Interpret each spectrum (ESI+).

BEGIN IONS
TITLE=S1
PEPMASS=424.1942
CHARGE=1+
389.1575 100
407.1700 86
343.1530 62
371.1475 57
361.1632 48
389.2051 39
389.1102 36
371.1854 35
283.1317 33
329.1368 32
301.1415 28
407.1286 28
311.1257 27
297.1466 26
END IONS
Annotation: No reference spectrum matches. No formula scored well. Elutes at 5.6 min.

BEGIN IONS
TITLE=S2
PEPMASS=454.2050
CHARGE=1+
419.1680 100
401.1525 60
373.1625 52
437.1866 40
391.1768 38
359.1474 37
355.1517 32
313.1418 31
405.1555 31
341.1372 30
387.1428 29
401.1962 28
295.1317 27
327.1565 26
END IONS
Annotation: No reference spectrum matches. No formula scored well. Elutes at 5.7 min.

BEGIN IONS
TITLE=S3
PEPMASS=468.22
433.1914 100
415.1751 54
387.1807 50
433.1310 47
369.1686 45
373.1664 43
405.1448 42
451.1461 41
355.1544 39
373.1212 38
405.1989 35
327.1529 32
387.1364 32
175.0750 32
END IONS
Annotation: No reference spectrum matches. No formula scored well. Elutes at 5.7 min.

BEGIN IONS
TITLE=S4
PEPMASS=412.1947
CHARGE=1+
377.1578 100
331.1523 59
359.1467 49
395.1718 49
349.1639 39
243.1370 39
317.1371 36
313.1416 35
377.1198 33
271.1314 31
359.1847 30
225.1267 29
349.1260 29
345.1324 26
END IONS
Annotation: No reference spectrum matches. No formula scored well. Elutes at 5.6 min.

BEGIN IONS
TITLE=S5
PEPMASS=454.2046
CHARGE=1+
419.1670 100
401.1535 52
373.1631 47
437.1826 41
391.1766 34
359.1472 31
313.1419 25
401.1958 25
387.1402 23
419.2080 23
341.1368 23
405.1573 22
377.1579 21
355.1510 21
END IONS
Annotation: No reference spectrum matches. No formula scored well. Elutes at 5.8 min.

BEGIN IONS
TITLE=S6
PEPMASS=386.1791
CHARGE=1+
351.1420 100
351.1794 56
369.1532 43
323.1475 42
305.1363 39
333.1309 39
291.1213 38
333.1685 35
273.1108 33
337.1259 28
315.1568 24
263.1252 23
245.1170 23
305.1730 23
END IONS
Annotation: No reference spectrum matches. No formula scored well. Elutes at 5.6 min.

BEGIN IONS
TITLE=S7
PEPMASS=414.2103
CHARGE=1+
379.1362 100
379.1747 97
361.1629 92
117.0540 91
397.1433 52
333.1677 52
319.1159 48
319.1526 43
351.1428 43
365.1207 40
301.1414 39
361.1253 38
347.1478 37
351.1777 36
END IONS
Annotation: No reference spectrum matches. No formula scored well. Fragments with one fitting formula: 117.0540 C5H9O3+. Elutes at 5.7 min.

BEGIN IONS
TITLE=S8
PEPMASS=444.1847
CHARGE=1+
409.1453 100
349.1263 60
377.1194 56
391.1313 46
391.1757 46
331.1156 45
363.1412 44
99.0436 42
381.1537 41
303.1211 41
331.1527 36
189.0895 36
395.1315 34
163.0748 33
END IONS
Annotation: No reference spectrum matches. No formula scored well. Fragments with one fitting formula: 99.0436 C5H7O2+. Elutes at 5.6 min.

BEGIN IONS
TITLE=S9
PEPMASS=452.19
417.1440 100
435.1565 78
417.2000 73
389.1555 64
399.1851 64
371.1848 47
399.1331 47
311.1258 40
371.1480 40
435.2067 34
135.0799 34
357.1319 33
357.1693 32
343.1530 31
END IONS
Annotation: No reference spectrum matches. No formula scored well. Fragments with one fitting formula: 135.0799 C9H11O+. Elutes at 5.6 min.

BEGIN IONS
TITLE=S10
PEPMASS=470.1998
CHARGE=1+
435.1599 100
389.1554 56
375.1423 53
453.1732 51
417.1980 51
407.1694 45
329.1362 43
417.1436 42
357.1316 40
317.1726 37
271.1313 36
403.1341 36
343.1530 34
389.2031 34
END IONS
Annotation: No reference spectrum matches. No formula scored well. Elutes at 5.8 min.

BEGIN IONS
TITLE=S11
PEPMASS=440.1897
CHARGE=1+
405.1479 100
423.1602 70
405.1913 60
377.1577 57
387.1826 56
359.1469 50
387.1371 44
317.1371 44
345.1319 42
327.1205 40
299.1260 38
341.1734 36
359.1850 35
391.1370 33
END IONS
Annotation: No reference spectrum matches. No formula scored well. Elutes at 5.7 min.

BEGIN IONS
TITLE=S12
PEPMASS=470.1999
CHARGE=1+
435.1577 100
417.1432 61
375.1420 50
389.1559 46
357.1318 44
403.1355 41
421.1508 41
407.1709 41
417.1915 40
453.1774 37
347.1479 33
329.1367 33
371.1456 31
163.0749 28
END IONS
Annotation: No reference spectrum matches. No formula scored well. Elutes at 5.6 min.

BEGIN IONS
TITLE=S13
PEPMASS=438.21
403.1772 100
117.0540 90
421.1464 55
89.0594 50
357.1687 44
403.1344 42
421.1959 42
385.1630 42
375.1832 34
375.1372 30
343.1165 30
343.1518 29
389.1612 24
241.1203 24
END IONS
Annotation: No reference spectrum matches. No formula scored well. Fragments with one fitting formula: 117.0540 C5H9O3+, 89.0594 C4H9O2+. Possible markers: 89.0594 (polyethylene glycol unit). Elutes at 5.7 min.

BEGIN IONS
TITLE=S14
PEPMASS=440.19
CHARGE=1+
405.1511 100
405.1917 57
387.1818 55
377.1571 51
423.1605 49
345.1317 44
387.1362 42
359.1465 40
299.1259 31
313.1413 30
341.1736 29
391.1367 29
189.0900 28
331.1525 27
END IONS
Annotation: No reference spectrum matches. No formula scored well. Elutes at 5.8 min.

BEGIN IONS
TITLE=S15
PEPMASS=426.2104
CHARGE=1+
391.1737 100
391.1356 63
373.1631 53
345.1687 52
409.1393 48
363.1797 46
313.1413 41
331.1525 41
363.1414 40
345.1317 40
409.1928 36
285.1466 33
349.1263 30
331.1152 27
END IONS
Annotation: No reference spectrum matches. No formula scored well. Elutes at 5.7 min.

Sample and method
Source given for the study: environmental samples
Mass spectrometer: Q Exactive
This injection: method: C18 reverse phase, positive mode, Q Exactive; extract: solid phase extraction (PPL), methanol; material: soil dissolved organic matter; setting: Amazon rain-forest soil
Title: Soil DOM
Accession: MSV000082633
